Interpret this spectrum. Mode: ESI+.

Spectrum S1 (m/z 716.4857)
87.0435 100 C4H7O2+
159.1426 10
175.1332 6 C9H19O3+
200.1187 9
203.1351 9
229.1410 9
258.1624 10
287.1870 13 C18H25NO2+•
342.2123 6
713.5234 6
-> Tentatively the lipid PS O-32:3 (C38H70NO9P, [M+H]+). Estimated probability 0.58. RT = 8.6 min

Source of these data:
Organism: Homo sapiens
Mass spectrometer: maXis
Preparation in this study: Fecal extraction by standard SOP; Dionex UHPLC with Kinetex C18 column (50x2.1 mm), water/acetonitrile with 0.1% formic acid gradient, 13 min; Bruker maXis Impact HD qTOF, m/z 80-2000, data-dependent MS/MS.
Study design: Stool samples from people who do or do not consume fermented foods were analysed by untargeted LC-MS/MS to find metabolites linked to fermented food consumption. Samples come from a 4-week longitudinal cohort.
Material: feces
Project: Danone fermentation study
